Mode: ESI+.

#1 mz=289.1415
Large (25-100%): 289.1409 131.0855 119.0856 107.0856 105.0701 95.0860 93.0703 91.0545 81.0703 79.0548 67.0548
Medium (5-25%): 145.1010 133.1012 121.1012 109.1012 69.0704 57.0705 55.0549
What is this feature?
Small ions: 145.1010 C11H13+, 133.1012 C10H13+, 131.0855 C10H11+, 121.1012 C9H13+, 119.0856 C9H11+, 109.1012 C8H13+, 107.0856 C8H11+, 105.0701 C8H9+, 95.0860 C7H11+, 93.0703 C7H9+, 91.0545 C7H7+, 81.0703 C6H9+, 79.0548 C6H7+, 69.0704 C5H9+, 67.0548 C5H7+, 57.0705 C4H9+, 55.0549 C4H7+. RT = 2.7 min

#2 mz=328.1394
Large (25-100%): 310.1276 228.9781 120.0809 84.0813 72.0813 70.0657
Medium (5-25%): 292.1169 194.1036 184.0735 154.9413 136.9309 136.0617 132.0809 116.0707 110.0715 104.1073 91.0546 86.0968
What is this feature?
Best ion formula, uncertain: C15H22NO7+. RT = 0.6 min.
Assigned peaks: 70.0657 C4H8N+; 72.0813 C4H10N+; 84.0813 C5H10N+; 86.0968 C5H12N+; 91.0546 C7H7+; 104.1073 C5H14NO+; 116.0707 C5H10NO2+; 120.0809 C8H10N+; 132.0809 C9H10N+; 136.0617 C4H10NO4+; 184.0735 C9H12O4+•; 194.1036 C7H16NO5+

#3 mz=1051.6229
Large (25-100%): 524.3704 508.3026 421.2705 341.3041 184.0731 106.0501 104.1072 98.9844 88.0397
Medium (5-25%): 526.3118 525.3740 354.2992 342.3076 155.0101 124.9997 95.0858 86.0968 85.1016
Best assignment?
Ion formula C48H97N2O18P2+; adduct and structure open. RT = 3.1 min.
Assigned peaks: 85.1016 C6H13+; 86.0968 C5H12N+; 88.0397 C3H6NO2+; 95.0858 C7H11+; 98.9844 H4O4P+; 104.1072 C5H14NO+; 106.0501 C3H8NO3+; 124.9997 C2H6O4P+; 155.0101 C3H8O5P+; 184.0731 C5H15NO4P+

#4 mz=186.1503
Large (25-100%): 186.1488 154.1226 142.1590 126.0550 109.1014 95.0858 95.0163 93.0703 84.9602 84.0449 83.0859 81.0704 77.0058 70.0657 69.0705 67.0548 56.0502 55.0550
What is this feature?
Small ions: 142.1590 C9H20N+, 109.1014 C8H13+, 95.0858 C7H11+, 84.0449 C4H6NO+, 83.0859 C6H11+, 81.0704 C6H9+, 70.0657 C4H8N+, 69.0705 C5H9+, 67.0548 C5H7+, 56.0502 C3H6N+, 55.0550 C4H7+. RT = 2.4 min

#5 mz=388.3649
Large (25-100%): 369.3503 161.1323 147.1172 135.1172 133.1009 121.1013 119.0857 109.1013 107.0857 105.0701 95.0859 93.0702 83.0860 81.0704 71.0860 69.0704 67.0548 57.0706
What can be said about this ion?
Small ions: 161.1323 C12H17+, 147.1172 C11H15+, 135.1172 C10H15+, 133.1009 C10H13+, 121.1013 C9H13+, 119.0857 C9H11+, 109.1013 C8H13+, 107.0857 C8H11+, 105.0701 C8H9+, 95.0859 C7H11+, 93.0702 C7H9+, 83.0860 C6H11+, 81.0704 C6H9+, 71.0860 C5H11+, 69.0704 C5H9+, 67.0548 C5H7+, 57.0706 C4H9+. RT = 0.2 min

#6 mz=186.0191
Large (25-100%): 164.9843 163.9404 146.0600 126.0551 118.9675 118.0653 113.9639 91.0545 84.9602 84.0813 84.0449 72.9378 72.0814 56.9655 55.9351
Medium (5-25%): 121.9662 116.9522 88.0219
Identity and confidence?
Not annotated. RT = 1.7 min

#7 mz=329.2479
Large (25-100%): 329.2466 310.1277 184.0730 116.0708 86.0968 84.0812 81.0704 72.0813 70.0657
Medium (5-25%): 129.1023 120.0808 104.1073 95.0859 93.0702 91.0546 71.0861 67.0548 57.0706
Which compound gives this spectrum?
Small ions: 120.0808 C8H10N+, 116.0708 C5H10NO2+, 104.1073 C5H14NO+, 95.0859 C7H11+, 93.0702 C7H9+, 91.0546 C7H7+, 86.0968 C5H12N+, 84.0812 C5H10N+, 81.0704 C6H9+, 72.0813 C4H10N+, 71.0861 C5H11+, 70.0657 C4H8N+, 67.0548 C5H7+, 57.0706 C4H9+. RT = 0.7 min

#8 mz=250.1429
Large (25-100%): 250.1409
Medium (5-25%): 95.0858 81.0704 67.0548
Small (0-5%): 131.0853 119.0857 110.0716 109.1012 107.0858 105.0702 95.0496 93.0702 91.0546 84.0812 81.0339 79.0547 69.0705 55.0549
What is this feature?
Small ions: 131.0853 C10H11+, 119.0857 C9H11+, 109.1012 C8H13+, 107.0858 C8H11+, 105.0702 C8H9+, 95.0858 C7H11+, 95.0496 C6H7O+, 93.0702 C7H9+, 91.0546 C7H7+, 84.0812 C5H10N+, 81.0704 C6H9+, 81.0339 C5H5O+, 79.0547 C6H7+, 69.0705 C5H9+, 67.0548 C5H7+, 55.0549 C4H7+. Candidate ion formulas, none certain: C14H20NO3+, score 0.38. RT = 2.4 min

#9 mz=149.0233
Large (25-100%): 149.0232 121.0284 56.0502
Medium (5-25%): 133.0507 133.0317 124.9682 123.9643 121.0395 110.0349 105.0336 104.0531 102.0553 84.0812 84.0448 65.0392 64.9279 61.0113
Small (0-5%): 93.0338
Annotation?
Losses from the precursor: CO to 121.0284, CO2 to 105.0336. Small ions: 102.0553 C4H8NO2+, 93.0338 C6H5O+, 84.0448 C4H6NO+, 65.0392 C5H5+. RT = 3.1 min

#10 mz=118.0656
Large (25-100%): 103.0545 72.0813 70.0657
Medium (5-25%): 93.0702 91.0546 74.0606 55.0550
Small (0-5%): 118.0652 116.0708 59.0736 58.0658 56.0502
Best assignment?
Best ion formula, uncertain: C8H8N+. Possibly formed in the source. RT = 0.7 min

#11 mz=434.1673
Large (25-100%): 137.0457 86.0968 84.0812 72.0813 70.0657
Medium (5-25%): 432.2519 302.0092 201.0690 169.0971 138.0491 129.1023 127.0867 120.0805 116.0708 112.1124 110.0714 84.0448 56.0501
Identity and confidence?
Small ions: 120.0805 C8H10N+, 116.0708 C5H10NO2+, 112.1124 C7H14N+, 110.0714 C5H8N3+, 86.0968 C5H12N+, 84.0812 C5H10N+, 84.0448 C4H6NO+, 72.0813 C4H10N+, 70.0657 C4H8N+, 56.0501 C3H6N+. Candidate ion formulas, none certain: C19H24N5O7+, score 0.28. RT = 0.5 min

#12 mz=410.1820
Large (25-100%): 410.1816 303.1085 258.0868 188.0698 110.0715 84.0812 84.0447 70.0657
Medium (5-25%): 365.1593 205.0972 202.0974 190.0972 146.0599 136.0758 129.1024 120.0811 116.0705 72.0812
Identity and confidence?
Small ions: 129.1024 C6H13N2O+, 120.0811 C8H10N+, 116.0705 C5H10NO2+, 110.0715 C5H8N3+, 84.0812 C5H10N+, 84.0447 C4H6NO+, 72.0812 C4H10N+, 70.0657 C4H8N+. RT = 1.1 min

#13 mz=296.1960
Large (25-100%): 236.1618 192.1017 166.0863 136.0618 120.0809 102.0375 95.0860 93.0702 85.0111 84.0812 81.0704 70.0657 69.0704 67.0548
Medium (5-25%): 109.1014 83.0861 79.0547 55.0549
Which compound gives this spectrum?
Small ions: 120.0809 C8H10N+, 109.1014 C8H13+, 95.0860 C7H11+, 93.0702 C7H9+, 84.0812 C5H10N+, 83.0861 C6H11+, 81.0704 C6H9+, 79.0547 C6H7+, 70.0657 C4H8N+, 69.0704 C5H9+, 67.0548 C5H7+, 55.0549 C4H7+. RT = 2.4 min

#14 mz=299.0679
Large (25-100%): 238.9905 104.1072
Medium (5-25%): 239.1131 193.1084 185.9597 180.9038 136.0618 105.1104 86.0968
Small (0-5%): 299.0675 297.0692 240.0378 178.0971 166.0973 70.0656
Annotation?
Small ions: 86.0968 C5H12N+. RT = 0.3 min

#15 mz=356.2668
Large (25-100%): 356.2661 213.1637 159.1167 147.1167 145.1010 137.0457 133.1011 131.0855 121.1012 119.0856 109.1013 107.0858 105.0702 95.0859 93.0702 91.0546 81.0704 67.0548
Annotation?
Small ions: 159.1167 C12H15+, 147.1167 C11H15+, 145.1010 C11H13+, 133.1011 C10H13+, 131.0855 C10H11+, 121.1012 C9H13+, 119.0856 C9H11+, 109.1013 C8H13+, 107.0858 C8H11+, 105.0702 C8H9+, 95.0859 C7H11+, 93.0702 C7H9+, 91.0546 C7H7+, 81.0704 C6H9+, 67.0548 C5H7+. RT = 2.7 min

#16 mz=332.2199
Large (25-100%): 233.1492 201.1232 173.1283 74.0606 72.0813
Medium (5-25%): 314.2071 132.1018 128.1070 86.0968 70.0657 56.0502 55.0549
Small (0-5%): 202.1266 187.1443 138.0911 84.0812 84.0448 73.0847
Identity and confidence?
Ion C15H30N3O5+, likely [M+H]+ of C15H29N3O5; structure open. RT = 2.2 min.
Ranked candidates for C15H29N3O5 [M+H]+: Leu-Thr-Val, CC(C)CC(N)C(=O)NC(C(=O)NC(C(=O)O)C(C)C)C(C)O (7%); Val-Thr-Leu, CC(C)CC(NC(=O)C(NC(=O)C(N)C(C)C)C(C)O)C(=O)O (7%); none of these (86%)
Assigned peaks: 55.0549 C4H7+; 56.0502 C3H6N+; 70.0657 C4H8N+; 72.0813 C4H10N+; 74.0606 C3H8NO+; 86.0968 C5H12N+; 128.1070 C7H14NO+; 132.1018 C6H14NO2+; 138.0911 C8H12NO+; 173.1283 C8H17N2O2+; 187.1443 C9H19N2O2+; 201.1232 C9H17N2O3+; 233.1492 C10H21N2O4+ loss of C5H9NO; 314.2071 C15H28N3O4+ loss of H2O

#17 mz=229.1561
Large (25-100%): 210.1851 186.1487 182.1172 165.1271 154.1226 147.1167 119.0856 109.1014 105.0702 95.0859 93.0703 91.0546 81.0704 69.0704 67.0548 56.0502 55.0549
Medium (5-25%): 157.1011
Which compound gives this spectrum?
Small ions: 157.1011 C12H13+, 147.1167 C11H15+, 119.0856 C9H11+, 109.1014 C8H13+, 105.0702 C8H9+, 95.0859 C7H11+, 93.0703 C7H9+, 91.0546 C7H7+, 81.0704 C6H9+, 69.0704 C5H9+, 67.0548 C5H7+, 56.0502 C3H6N+, 55.0549 C4H7+. RT = 2.4 min

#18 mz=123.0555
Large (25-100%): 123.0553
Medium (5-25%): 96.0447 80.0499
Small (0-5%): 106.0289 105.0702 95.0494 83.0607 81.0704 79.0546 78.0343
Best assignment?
[M+H]+ of C6H6N2O; probably Nicotinamide, NC(=O)c1cccnc1 or a near isomer. RT = 3.0 min.
Ranked candidates for C6H6N2O [M+H]+: Nicotinamide, NC(=O)c1cccnc1 (48%); none of these (52%)
Assigned peaks: 78.0343 C5H4N+ loss of CH3NO; 80.0499 C5H6N+ loss of HNCO; 96.0447 C5H6NO+ loss of HCN; 106.0289 C6H4NO+ loss of NH3; 123.0553 C6H7N2O+ precursor

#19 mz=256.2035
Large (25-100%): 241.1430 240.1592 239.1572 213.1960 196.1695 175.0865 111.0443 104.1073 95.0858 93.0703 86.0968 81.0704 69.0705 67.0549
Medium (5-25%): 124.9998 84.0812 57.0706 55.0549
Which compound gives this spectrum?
Small ions: 111.0443 C6H7O2+, 104.1073 C5H14NO+, 95.0858 C7H11+, 93.0703 C7H9+, 86.0968 C5H12N+, 84.0812 C5H10N+, 81.0704 C6H9+, 69.0705 C5H9+, 67.0549 C5H7+, 57.0706 C4H9+, 55.0549 C4H7+. RT = 2.4 min

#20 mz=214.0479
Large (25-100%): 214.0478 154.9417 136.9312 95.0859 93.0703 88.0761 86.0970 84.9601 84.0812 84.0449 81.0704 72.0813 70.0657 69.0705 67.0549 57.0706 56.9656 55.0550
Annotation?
Ion formula C10H9NNaO3+; adduct and structure open. Another ion of the same compound would help confirm this. Much of the strong signal is not assigned to this ion. RT = 1.7 min

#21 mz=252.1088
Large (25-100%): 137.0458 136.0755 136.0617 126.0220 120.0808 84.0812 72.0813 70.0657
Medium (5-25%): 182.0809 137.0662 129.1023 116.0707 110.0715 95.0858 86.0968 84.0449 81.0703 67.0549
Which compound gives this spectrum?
Best ion formula, uncertain: C10H14N5O3+. This spectrum alone may not be enough to confirm it. RT = 0.5 min.
Ranked candidates for C10H13N5O3 [M+H]+: Deoxyadenosine, Nc1ncnc2c1ncn2C1CC(O)C(CO)O1 (12%); 5'-deoxyadenosine, CC1OC(n2cnc3c(N)ncnc32)C(O)C1O (6%); cordycepin, Nc1ncnc2c1ncn2C1OC(CO)CC1O (5%); none of these (77%)
Assigned peaks: 67.0549 C5H7+; 70.0657 C4H8N+; 72.0813 C4H10N+; 81.0703 C6H9+; 84.0449 C4H6NO+; 84.0812 C5H10N+; 95.0858 C7H11+; 110.0715 C5H8N3+; 116.0707 C5H10NO2+; 120.0808 C8H10N+; 136.0617 C5H6N5+; 136.0755 C8H10NO+; 137.0458 C5H5N4O+

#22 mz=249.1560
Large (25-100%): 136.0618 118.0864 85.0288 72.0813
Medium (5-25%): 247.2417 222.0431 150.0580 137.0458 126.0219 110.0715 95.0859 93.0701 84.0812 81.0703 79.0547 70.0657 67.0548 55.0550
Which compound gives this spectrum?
Small ions: 118.0864 C5H12NO2+, 95.0859 C7H11+, 93.0701 C7H9+, 85.0288 C4H5O2+, 84.0812 C5H10N+, 81.0703 C6H9+, 79.0547 C6H7+, 72.0813 C4H10N+, 70.0657 C4H8N+, 67.0548 C5H7+. Candidate ion formulas, none certain: C9H21N4O4+, score 0.14. RT = 0.8 min

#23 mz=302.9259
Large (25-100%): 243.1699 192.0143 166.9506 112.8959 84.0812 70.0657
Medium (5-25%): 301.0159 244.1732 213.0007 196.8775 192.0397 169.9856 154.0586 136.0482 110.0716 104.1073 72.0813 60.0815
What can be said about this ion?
Small ions: 84.0812 C5H10N+, 72.0813 C4H10N+, 70.0657 C4H8N+, 60.0815 C3H10N+. RT = 0.3 min

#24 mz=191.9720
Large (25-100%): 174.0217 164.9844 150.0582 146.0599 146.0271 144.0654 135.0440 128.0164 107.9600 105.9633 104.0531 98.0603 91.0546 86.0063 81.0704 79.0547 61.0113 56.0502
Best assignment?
No confident match or formula. RT = 1.2 min

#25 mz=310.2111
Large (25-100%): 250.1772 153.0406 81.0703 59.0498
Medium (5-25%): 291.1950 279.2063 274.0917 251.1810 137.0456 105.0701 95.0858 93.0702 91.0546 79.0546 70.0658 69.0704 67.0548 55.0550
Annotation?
Small ions: 105.0701 C8H9+, 95.0858 C7H11+, 93.0702 C7H9+, 91.0546 C7H7+, 81.0703 C6H9+, 79.0546 C6H7+, 70.0658 C4H8N+, 69.0704 C5H9+, 67.0548 C5H7+, 59.0498 C3H7O+, 55.0550 C4H7+. RT = 2.5 min

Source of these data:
Organism or sample type: Mus musculus
Mass spectrometer: Q Exactive Plus
Health: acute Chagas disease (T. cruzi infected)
Treatment: benznidazole
Time: 10 days of treatment
Intestine segment position: C
Material: large intestine tissue
Dataset: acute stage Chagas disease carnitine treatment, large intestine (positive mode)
